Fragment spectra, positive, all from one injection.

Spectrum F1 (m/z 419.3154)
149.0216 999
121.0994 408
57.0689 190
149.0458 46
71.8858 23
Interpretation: Best ion formula, uncertain: C26H43O4+. Much of the strong signal is not assigned to this ion. tR 13.6 min.

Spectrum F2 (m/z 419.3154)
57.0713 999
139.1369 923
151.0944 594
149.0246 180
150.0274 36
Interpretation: The ion is C26H43O4+. A better scan would help confirm this. tR 13.6 min.

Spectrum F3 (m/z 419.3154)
57.0694 999 C4H9+
149.0219 716
130.0623 431
150.0912 55
Interpretation: C26H43O4+; most likely C26H42O4 as [M+H]+. No structure assigned. Class: Benzene and substituted derivatives. Confidence 0.73. tR 13.6 min.
Chance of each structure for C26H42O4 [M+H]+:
- 26% Diisononyl phthalate, CC(C)CCCCCCOC(=O)c1ccccc1C(=O)OCCCCCCC(C)C
- 8% Bis(3,5,5-trimethylhexyl) phthalate, CC(CCOC(=O)c1ccccc1C(=O)OCCC(C)CC(C)(C)C)CC(C)(C)C
- 6% Octyl decyl phthalate, CCCCCCCCCCOC(=O)c1ccccc1C(=O)OCCCCCCCC
- 4% bis(4,5,5-trimethylhexyl) benzene-1,2-dicarboxylate, CC(CCCOC(=O)c1ccccc1C(=O)OCCCC(C)C(C)(C)C)C(C)(C)C
- 4% Dinonyl phthalate, CCCCCCCCCOC(=O)c1ccccc1C(=O)OCCCCCCCCC
- 52% something else

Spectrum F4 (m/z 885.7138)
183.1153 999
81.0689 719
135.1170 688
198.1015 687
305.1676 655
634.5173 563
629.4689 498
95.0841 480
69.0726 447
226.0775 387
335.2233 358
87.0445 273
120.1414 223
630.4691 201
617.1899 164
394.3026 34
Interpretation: By mass alone: 135.1170 C10H15+, 87.0445 C4H7O2+, 81.0689 C6H9+. tR 13.6 min.

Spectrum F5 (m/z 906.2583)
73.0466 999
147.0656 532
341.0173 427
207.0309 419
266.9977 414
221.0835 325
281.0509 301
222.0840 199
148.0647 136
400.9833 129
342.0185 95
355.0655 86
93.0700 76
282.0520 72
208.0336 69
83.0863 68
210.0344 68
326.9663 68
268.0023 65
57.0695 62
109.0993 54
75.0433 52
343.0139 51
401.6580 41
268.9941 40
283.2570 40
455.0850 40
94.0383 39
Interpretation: Reads as siloxane background ion. Confidence 0.95. tR 13.7 min.

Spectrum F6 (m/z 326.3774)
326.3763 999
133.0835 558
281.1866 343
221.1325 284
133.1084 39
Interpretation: Best ion formula, uncertain: C22H48N+. A better scan would help confirm this. Much of the strong signal is not assigned to this ion. tR 13.7 min.

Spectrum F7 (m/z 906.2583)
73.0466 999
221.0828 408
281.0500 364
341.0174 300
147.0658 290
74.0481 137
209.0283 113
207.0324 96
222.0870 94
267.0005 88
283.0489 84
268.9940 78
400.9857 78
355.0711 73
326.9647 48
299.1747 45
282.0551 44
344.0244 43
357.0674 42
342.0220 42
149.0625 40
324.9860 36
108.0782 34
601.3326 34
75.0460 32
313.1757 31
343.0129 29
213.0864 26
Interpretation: Reads as siloxane background ion. Confidence 0.95. tR 13.7 min.

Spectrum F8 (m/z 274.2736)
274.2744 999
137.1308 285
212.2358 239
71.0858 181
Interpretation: Best ion formula, uncertain: C16H36NO2+. tR 13.7 min.

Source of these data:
Species: Tunicata
Mass spectrometer: 6545 Q-TOF LC/MS
Preparation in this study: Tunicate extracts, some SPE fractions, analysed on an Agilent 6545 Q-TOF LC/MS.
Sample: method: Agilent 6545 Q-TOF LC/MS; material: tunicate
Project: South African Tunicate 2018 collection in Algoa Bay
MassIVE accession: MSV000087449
